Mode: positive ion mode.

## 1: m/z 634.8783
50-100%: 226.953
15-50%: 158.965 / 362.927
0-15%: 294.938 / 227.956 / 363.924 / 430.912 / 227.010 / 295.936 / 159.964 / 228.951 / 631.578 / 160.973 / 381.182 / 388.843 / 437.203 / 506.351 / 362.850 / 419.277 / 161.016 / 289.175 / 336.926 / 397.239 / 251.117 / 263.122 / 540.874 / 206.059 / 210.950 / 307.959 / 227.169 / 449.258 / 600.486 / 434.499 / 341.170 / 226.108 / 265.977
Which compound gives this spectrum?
Likely inorganic or metal-containing ion. Observed at 615 s.

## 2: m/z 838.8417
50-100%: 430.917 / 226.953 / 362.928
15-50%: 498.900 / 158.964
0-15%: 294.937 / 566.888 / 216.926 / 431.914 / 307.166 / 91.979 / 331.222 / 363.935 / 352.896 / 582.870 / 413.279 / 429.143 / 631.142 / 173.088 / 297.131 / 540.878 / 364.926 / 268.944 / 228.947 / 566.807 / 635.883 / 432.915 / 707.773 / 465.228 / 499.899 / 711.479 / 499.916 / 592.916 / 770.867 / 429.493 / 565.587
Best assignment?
Reads as salt cluster ion (C12H12O24Na13+). Observed at 620 s.

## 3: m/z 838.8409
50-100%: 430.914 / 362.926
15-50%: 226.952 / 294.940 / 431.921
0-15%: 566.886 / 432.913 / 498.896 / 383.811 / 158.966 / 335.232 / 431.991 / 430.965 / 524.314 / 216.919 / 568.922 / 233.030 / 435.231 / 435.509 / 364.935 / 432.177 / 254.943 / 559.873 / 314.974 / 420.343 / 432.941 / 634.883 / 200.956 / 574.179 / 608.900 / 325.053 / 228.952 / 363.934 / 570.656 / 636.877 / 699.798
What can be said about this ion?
Reads as salt cluster ion (C12H8O20F6Na11+). A better scan would help confirm this. Observed at 621 s.

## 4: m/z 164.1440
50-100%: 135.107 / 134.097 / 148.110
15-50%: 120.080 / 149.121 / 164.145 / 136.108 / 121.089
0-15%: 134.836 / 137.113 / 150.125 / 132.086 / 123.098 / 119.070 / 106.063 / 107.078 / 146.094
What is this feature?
Ion C11H18N+, likely [M+H]+ of C11H17N; structure open. Observed at 624 s.

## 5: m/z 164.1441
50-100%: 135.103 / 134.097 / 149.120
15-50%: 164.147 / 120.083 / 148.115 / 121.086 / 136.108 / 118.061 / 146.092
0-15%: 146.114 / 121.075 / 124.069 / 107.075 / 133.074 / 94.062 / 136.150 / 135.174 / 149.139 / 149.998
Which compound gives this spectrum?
Ion C11H18N+, likely [M+H]+ of C11H17N; structure open. A better scan would help confirm this. Observed at 626 s.
Assigned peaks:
134.097: C9H12N+

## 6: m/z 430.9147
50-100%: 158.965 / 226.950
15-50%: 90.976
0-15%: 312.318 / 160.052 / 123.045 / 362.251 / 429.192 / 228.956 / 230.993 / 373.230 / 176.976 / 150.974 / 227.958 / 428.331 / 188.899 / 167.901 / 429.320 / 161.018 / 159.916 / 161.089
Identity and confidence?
Likely inorganic or metal-containing ion. Observed at 627 s.

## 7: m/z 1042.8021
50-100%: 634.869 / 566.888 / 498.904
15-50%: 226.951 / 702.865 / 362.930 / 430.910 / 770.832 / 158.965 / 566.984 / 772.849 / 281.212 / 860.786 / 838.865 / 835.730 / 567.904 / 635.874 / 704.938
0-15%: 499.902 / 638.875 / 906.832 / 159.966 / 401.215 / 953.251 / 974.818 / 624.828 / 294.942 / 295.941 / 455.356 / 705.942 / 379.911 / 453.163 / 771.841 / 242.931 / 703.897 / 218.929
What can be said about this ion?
Ion formula probably C64H109NNaO8+. Another ion of the same compound would help confirm this. Some main peaks are unassigned, so the spectrum may be mixed. Observed at 632 s.

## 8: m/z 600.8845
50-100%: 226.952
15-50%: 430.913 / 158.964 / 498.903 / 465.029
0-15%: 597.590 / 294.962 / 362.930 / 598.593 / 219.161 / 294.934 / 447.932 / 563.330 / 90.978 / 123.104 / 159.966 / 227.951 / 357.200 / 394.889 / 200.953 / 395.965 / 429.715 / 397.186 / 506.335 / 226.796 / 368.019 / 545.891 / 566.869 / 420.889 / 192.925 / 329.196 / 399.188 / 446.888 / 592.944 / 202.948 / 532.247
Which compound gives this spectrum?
Likely inorganic or metal-containing ion. A better scan would help confirm this. Observed at 634 s.

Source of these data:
Organism listed for the study: Scleractinia
Acquired on: maXis
Preparation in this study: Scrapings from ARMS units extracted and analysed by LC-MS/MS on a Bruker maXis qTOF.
Method: maXis qTOF LC-MS
Material: ARMS unit scrapings
Setting: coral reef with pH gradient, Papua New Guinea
Title: Papua New Guinea pH gradient ARMS
Keywords: marine, coral, ARMS
